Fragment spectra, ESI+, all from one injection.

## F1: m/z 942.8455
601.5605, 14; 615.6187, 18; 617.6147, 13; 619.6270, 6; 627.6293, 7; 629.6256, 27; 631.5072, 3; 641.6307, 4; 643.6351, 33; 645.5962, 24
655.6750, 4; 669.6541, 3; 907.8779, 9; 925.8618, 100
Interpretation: Ion formula probably C60H112NO6+. Observed at 71.5 min.

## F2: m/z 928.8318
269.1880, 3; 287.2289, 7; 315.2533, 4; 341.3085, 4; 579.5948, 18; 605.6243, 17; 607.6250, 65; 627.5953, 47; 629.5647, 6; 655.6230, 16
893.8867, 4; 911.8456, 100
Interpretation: Ion formula probably C59H110NO6+. Observed at 71.6 min.
Peak assignments: 605.6243 C41H81O2+; 627.5953 C42H77NO2+•; 655.6230 C41H83O5+

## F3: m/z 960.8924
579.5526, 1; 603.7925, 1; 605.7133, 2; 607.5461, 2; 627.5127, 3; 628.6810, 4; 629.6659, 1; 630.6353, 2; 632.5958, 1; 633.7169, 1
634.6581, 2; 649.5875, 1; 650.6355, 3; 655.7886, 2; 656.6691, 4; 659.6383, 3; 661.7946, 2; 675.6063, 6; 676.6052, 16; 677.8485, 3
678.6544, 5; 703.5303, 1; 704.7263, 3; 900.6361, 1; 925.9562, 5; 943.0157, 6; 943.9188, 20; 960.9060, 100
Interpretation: Ion formula probably C61H118NO6+. Observed at 71.6 min.

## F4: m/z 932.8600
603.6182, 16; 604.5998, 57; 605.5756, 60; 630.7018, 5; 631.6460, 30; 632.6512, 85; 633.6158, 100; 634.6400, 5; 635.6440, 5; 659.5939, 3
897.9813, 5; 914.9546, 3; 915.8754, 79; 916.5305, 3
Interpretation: Ion formula probably C59H114NO6+. Observed at 71.6 min.

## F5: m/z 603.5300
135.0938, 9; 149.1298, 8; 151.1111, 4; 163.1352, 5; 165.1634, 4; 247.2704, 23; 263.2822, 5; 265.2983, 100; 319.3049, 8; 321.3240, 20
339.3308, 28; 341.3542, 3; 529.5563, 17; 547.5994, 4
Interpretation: Composition C39H71O4+; not identified further. This scan alone may not settle the call. Some main peaks are unassigned, so the spectrum may be mixed. Observed at 71.7 min.

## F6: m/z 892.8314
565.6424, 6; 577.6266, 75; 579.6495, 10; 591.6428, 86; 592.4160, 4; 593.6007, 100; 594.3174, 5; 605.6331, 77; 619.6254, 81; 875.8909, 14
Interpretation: Ion formula probably C56H110NO6+. This scan alone may not settle the call. Observed at 71.9 min.
Peak assignments: 577.6266 C40H81O+; 591.6428 C41H83O+

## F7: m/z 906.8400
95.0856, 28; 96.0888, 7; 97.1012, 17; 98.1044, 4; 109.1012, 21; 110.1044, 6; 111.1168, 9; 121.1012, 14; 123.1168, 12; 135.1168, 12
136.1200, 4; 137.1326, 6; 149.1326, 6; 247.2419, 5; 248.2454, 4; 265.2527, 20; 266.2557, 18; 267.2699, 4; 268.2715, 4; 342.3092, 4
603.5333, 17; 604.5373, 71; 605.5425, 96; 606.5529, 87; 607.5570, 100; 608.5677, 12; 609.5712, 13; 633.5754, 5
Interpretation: Low-mass fragments fit 149.1326 C11H17+, 137.1326 C10H17+, 135.1168 C10H15+, 123.1168 C9H15+, 121.1012 C9H13+, 111.1168 C8H15+, 109.1012 C8H13+, 97.1012 C7H13+, 95.0856 C7H11+. Observed at 71.9 min.

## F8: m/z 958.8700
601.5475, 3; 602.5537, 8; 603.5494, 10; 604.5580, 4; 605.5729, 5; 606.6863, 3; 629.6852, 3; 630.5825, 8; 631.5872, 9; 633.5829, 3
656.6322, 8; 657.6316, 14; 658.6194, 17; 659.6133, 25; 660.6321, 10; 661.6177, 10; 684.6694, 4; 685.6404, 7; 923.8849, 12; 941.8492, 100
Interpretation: Ion formula probably C61H114NO6+. The selected precursor is its M+2 isotope peak. Observed at 71.9 min.

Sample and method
Organism or sample type: Mus musculus
Instrument: LTQ Orbitrap Velos
Preparation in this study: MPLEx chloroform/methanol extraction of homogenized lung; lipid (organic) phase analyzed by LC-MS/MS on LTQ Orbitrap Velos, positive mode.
Time: 7 days
Method: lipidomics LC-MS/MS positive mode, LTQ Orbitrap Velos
Material: lung
Data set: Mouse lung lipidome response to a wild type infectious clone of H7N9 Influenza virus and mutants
